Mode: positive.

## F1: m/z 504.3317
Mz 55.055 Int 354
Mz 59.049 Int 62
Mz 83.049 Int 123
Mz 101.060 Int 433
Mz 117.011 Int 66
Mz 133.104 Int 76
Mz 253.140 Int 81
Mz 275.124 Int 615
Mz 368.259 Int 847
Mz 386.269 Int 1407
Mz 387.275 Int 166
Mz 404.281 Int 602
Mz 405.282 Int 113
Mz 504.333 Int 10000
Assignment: C29H46NO6+; most likely C29H45NO6 as [M+H]+. No structure assigned. Retention 4.5 min.
Annotated peaks: m/z 55.055 C4H7+; m/z 59.049 C3H7O+; m/z 83.049 C5H7O+; m/z 101.060 C5H9O2+; m/z 368.259 C24H34NO2+; m/z 386.269 C24H36NO3+; m/z 404.281 C24H38NO4+; m/z 504.333 C29H46NO6+ precursor

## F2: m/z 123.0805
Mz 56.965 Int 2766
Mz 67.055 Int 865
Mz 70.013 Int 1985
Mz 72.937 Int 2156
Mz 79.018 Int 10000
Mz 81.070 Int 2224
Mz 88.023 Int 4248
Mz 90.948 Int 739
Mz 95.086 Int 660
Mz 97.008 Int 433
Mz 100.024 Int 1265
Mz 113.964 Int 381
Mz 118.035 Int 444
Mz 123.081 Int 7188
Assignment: C8H11O+; most likely C8H10O as [M+H]+. No structure assigned. Retention 4.6 min.

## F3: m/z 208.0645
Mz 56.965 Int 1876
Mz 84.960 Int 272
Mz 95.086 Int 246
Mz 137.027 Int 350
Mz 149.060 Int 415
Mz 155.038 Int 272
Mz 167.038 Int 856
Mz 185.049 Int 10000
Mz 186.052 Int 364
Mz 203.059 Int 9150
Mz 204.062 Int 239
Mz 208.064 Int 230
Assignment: Probably not a sample metabolite as such: calcium adduct ion, CaC9H14NO2+. Retention 4.5 min.

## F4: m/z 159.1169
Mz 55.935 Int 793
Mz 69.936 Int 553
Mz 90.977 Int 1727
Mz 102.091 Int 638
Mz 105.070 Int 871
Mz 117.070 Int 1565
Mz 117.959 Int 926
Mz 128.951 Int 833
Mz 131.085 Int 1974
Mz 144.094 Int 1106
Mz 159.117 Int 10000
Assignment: Best ion formula, uncertain: C12H15+. Retention 5.0 min.
Annotated peaks: m/z 105.070 C8H9+ (C4H6 lost); m/z 117.070 C9H9+ (C3H6 lost); m/z 131.085 C10H11+ (C2H4 lost); m/z 144.094 C11H12+•; m/z 159.117 C12H15+ precursor

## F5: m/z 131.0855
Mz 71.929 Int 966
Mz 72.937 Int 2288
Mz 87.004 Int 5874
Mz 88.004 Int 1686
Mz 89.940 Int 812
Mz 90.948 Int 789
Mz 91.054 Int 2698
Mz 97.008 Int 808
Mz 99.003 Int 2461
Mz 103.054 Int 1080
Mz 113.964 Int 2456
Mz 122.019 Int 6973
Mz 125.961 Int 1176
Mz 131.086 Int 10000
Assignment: Best ion formula, uncertain: C10H11+. Some main peaks are unassigned, so the spectrum may be mixed. Retention 5.1 min.

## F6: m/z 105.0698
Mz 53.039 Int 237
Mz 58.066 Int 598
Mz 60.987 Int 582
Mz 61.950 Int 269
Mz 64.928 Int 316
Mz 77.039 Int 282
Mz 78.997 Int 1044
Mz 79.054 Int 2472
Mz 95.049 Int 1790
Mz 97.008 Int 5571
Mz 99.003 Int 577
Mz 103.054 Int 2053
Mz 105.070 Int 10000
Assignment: Composition C8H9+; not identified further. Retention 5.1 min.

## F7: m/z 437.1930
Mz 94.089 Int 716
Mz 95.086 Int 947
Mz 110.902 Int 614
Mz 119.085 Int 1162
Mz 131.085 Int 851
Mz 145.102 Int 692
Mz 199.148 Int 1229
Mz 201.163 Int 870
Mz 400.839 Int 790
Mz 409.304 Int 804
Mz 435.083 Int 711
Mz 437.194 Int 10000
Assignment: Best ion formula, uncertain: C24H30NaO6+. This scan alone may not settle the call. Retention 5.3 min.
Annotated peaks: m/z 95.086 C7H11+; m/z 119.085 C9H11+; m/z 131.085 C10H11+; m/z 145.102 C11H13+; m/z 199.148 C15H19+; m/z 201.163 C15H21+; m/z 437.194 C24H30NaO6+ precursor

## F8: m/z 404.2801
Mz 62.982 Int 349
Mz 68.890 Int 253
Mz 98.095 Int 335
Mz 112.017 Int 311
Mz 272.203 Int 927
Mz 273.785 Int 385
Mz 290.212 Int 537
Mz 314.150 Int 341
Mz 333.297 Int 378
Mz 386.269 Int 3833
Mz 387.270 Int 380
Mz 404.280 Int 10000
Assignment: Composition C24H38NO4+; not identified further. This scan alone may not settle the call. Retention 4.6 min.
Annotated peaks: m/z 290.212 C18H28NO2+; m/z 386.269 C24H36NO3+ (H2O lost); m/z 404.280 C24H38NO4+ precursor

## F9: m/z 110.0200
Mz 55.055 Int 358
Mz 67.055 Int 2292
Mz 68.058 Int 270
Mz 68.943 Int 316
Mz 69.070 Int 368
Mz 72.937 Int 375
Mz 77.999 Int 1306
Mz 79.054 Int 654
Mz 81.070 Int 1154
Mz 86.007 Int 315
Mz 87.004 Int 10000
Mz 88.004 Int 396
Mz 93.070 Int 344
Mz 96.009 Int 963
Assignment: No annotation. Retention 4.7 min.

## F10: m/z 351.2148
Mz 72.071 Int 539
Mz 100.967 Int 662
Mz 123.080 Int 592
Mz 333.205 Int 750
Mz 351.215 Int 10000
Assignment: Best ion formula, uncertain: C18H32NaO5+. This scan alone may not settle the call. Retention 4.7 min.

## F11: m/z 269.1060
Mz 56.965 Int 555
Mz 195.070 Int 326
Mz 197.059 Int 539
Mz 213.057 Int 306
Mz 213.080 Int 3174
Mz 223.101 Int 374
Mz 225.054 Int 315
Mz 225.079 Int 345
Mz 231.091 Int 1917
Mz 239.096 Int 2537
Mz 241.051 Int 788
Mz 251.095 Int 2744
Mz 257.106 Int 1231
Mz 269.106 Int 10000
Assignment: Likely metal adduct ion. Retention 4.5 min.

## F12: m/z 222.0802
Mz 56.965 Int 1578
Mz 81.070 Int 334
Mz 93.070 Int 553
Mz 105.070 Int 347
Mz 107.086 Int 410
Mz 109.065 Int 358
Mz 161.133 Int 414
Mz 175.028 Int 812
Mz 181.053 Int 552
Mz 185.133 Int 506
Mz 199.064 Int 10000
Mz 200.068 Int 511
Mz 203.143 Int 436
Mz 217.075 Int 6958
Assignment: Probably not a sample metabolite as such: calcium adduct ion, CaC10H16NO2+. Retention 4.5 min.

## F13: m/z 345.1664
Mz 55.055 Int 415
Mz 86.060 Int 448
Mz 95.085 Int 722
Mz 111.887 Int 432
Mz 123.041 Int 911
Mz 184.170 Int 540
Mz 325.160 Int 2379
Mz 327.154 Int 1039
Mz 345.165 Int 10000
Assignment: Best ion formula, uncertain: C18H26NaO5+. This scan alone may not settle the call. Retention 4.6 min.

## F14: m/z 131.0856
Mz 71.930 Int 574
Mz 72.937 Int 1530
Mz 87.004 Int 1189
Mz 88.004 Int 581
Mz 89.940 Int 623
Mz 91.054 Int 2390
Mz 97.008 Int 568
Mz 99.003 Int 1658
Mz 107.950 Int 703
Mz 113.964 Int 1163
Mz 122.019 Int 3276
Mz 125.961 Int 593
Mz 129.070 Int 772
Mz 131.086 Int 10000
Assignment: Low-mass fragments fit 129.070 C10H9+, 91.054 C7H7+. Retention 4.5 min.

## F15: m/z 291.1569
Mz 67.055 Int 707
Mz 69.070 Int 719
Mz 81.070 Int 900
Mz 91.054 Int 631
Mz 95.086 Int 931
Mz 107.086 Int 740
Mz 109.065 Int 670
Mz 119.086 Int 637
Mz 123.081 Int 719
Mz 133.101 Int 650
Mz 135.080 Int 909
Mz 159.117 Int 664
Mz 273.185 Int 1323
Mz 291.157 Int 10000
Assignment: Best ion formula, uncertain: C15H24NaO4+. Another ion of the same compound would help confirm this. Retention 4.8 min.
Annotated peaks: m/z 67.055 C5H7+; m/z 69.070 C5H9+; m/z 81.070 C6H9+; m/z 91.054 C7H7+; m/z 95.086 C7H11+; m/z 107.086 C8H11+; m/z 109.065 C7H9O+; m/z 119.086 C9H11+; m/z 123.081 C8H11O+; m/z 133.101 C10H13+; m/z 135.080 C9H11O+; m/z 159.117 C12H15+; m/z 291.157 C15H24NaO4+ precursor

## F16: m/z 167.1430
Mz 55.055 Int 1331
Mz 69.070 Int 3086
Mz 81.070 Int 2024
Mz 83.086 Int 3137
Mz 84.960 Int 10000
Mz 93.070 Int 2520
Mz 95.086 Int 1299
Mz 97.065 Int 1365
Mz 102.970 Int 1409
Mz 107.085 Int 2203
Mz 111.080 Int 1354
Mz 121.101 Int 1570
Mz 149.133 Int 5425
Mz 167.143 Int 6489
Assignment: Composition C11H19O+; not identified further. Retention 5.4 min.
Annotated peaks: m/z 55.055 C4H7+; m/z 69.070 C5H9+ (C6H10O lost); m/z 81.070 C6H9+ (C5H10O lost); m/z 83.086 C6H11+ (C5H8O lost); m/z 93.070 C7H9+ (C4H10O lost); m/z 95.086 C7H11+ (C4H8O lost); m/z 97.065 C6H9O+ (C5H10 lost); m/z 107.085 C8H11+ (C3H8O lost); m/z 111.080 C7H11O+ (C4H8 lost); m/z 121.101 C9H13+ (C2H6O lost); m/z 149.133 C11H17+ (H2O lost); m/z 167.143 C11H19O+ precursor

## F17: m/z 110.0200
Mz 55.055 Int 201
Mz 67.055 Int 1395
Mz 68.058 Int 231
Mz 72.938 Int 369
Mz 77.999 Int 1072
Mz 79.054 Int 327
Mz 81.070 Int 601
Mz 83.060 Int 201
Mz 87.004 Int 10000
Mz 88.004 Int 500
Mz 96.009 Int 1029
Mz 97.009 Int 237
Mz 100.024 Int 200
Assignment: No annotation. Retention 5.3 min.

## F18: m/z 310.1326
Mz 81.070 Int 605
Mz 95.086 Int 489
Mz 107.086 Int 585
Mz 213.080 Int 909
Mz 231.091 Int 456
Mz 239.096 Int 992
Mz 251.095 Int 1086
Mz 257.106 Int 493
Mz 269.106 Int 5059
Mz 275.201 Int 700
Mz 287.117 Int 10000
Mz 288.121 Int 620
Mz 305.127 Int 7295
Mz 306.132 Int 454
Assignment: Low-mass fragments fit 107.086 C8H11+, 81.070 C6H9+. Retention 4.5 min.

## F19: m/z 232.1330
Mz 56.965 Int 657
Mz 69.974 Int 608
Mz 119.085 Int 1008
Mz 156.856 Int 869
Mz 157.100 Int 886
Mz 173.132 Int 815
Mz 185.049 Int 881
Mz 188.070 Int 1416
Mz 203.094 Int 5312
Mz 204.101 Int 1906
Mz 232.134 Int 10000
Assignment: [M+H]+ of C14H17NO2, probably 7-Diethylamino-4-methylcoumarin, CCN(CC)c1ccc2c(C)cc(=O)oc2c1. Likely class: Coumarins and derivatives. Retention 5.3 min.
Candidates for C14H17NO2 [M+H]+, with the chance of each: 7-Diethylamino-4-methylcoumarin, CCN(CC)c1ccc2c(C)cc(=O)oc2c1: 0.81; something else: 0.19
Annotated peaks: m/z 119.085 C9H11+; m/z 173.132 C13H17+ (CHNO2 lost); m/z 188.070 C11H10NO2+ (C3H8 lost); m/z 203.094 C12H13NO2+•; m/z 204.101 C12H14NO2+ (C2H4 lost); m/z 232.134 C14H18NO2+ precursor

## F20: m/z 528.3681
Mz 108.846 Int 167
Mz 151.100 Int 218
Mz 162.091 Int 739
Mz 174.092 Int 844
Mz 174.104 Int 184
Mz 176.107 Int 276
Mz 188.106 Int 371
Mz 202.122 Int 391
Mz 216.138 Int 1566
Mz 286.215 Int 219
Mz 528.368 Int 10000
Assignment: Best ion formula, uncertain: C32H50NO5+. Retention 5.3 min.
Annotated peaks: m/z 162.091 C10H12NO+; m/z 174.092 C11H12NO+; m/z 174.104 C12H14O+•; m/z 176.107 C11H14NO+; m/z 188.106 C12H14NO+; m/z 202.122 C13H16NO+; m/z 216.138 C14H18NO+; m/z 528.368 C32H50NO5+ precursor

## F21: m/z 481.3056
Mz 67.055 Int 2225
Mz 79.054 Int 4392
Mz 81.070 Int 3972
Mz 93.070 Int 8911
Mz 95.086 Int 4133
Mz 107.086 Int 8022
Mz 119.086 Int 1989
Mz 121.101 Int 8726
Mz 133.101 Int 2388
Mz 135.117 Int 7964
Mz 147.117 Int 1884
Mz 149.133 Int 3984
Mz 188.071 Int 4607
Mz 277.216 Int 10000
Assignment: Best ion formula, uncertain: C29H41N2O4+. Retention 5.2 min.
Annotated peaks: m/z 67.055 C5H7+; m/z 79.054 C6H7+; m/z 81.070 C6H9+; m/z 93.070 C7H9+; m/z 95.086 C7H11+; m/z 107.086 C8H11+; m/z 119.086 C9H11+; m/z 121.101 C9H13+; m/z 133.101 C10H13+; m/z 135.117 C10H15+; m/z 147.117 C11H15+; m/z 149.133 C11H17+; m/z 188.071 C11H10NO2+; m/z 277.216 C18H29O2+

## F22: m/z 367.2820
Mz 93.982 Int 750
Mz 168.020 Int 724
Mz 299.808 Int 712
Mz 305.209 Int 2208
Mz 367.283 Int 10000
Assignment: Best ion formula, uncertain: C20H40NaO4+. Retention 4.7 min.

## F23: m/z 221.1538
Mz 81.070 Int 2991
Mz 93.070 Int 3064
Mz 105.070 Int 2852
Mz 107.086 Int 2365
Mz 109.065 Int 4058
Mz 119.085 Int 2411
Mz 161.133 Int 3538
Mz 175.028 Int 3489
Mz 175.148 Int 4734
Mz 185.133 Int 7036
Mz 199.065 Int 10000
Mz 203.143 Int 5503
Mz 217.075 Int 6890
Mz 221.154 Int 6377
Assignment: Best ion formula, uncertain: C14H21O2+. Retention 4.5 min.
Annotated peaks: m/z 81.070 C6H9+; m/z 93.070 C7H9+; m/z 105.070 C8H9+; m/z 107.086 C8H11+; m/z 109.065 C7H9O+; m/z 119.085 C9H11+; m/z 161.133 C12H17+ (C2H4O2 lost); m/z 175.148 C13H19+ (CH2O2 lost); m/z 185.133 C14H17+ (2 H2O lost); m/z 203.143 C14H19O+ (H2O lost); m/z 221.154 C14H21O2+ precursor

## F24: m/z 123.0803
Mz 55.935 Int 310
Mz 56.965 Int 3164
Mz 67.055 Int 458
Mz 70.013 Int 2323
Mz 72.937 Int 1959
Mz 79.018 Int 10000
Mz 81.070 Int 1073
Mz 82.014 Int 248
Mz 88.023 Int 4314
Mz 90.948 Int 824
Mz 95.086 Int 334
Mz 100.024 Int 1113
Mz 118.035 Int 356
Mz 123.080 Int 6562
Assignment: C8H11O+; most likely C8H10O as [M+H]+. No structure assigned. Retention 5.1 min.

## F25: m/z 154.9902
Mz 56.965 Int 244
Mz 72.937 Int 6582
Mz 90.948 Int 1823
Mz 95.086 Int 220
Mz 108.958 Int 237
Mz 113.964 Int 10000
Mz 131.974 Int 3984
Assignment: Likely inorganic or metal-containing ion. Retention 4.9 min.

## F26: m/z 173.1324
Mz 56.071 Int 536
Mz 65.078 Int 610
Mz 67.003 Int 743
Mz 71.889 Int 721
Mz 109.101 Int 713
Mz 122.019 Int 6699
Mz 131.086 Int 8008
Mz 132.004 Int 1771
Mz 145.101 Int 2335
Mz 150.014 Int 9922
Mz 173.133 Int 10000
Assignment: Composition C13H17+; not identified further. Retention 4.8 min.

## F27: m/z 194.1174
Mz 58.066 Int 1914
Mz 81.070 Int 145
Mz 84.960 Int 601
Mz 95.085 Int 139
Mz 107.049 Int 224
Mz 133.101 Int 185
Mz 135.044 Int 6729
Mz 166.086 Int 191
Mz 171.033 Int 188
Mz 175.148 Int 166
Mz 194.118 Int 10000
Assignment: [M]+ of C11H16NO2; best candidate, uncertain: (4-carboxyphenyl)methyl-trimethylazanium, C[N+](C)(C)Cc1ccc(C(=O)O)cc1. Retention 5.2 min.
Candidates for C11H16NO2 [M]+, with the chance of each: (4-carboxyphenyl)methyl-trimethylazanium, C[N+](C)(C)Cc1ccc(C(=O)O)cc1: 0.56; (3-carboxyphenyl)methyl-trimethylazanium, C[N+](C)(C)Cc1cccc(C(=O)O)c1: 0.06; something else: 0.38
Annotated peaks: m/z 58.066 C3H8N+; m/z 135.044 C8H7O2+ (C3H9N lost); m/z 194.118 C11H16NO2+ precursor

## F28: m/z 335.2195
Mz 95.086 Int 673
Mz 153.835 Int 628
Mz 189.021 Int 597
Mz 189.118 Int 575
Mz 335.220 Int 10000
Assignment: Best ion formula, uncertain: C18H32NaO4+. This scan alone may not settle the call. Retention 5.0 min.

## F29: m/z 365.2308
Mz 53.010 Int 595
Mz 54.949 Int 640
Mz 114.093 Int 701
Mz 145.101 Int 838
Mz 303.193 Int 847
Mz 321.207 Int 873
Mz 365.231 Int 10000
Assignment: Best ion formula, uncertain: C19H34NaO5+. This scan alone may not settle the call. Retention 4.6 min.

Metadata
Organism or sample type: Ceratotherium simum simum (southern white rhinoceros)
Mass spectrometer: Q Exactive
Health: healthy
Method: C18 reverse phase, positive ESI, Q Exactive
Extract: methanol-water (1:1)
Latitude and longitude as deposited: 32.88 N, 117.23 W
Sex: female
Setting: zoo
Material: feces
Study: SD Zoo - Rhino fecal samples 2019
Repository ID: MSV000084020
